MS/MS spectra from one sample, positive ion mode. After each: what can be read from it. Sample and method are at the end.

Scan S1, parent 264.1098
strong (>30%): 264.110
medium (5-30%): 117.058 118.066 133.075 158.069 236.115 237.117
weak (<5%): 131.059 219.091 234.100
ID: C16H14N3O+; most likely C16H13N3O as [M+H]+. No structure assigned. A better scan would help confirm this. Estimated probability 0.81. Retention time: 5.0 min.
Fragment ions: 234.100 = C15H12N3+ (loss of CH2O); 219.091 = C15H11N2+ (loss of CH3NO); 158.069 = C9H8N3+ (loss of C7H6O); 133.075 = C8H9N2+ (loss of C8H5NO); 131.059 = C8H7N2+ (loss of C8H7NO); 118.066 = C8H8N+ (loss of C8H6N2O)

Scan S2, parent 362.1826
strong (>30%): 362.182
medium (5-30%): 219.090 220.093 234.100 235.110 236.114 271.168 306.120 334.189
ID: Neutral losses: CO to 334.189, C4H8 to 306.120. Retention time: 8.1 min.

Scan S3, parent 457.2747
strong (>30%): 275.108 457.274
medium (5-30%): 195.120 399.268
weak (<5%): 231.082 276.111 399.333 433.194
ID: [M+Na]+ of C22H42O8; a weak lead is CCCCCCCCCCCC(=O)OCCOCCOCCOCCOCC(=O)O or something close to it. Estimated probability 0.68. Retention time: 8.3 min.
Fragment ions: 457.274 = C22H42NaO8+ (precursor); 399.268 = C20H40NaO6+ (loss of C2H2O2); 275.108 = C10H20NaO7+ (loss of C12H22O)
Candidates for C22H42O8 [M+Na]+, with the chance of each: 0.68 CCCCCCCCCCCC(=O)OCCOCCOCCOCCOCC(=O)O; 0.32 none of these

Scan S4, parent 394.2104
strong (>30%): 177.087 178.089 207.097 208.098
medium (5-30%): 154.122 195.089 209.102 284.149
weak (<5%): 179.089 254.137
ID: Best ion formula, uncertain: C23H28N3O3+. A better scan would help confirm this. Some main peaks are unassigned, so the spectrum may be mixed. Retention time: 5.1 min.

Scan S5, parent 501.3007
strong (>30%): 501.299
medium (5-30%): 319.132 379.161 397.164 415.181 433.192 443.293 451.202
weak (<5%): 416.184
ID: Best ion formula, uncertain: C24H46NaO9+. A better scan would help confirm this. Retention time: 8.3 min.

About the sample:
Species named by the depositors: Homo sapiens
MS platform: maXis
Preparation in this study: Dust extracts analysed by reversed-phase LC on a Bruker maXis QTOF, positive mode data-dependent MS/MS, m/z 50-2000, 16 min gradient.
Material: child mattress dust
Health: no asthma
Study: Mattress Dust
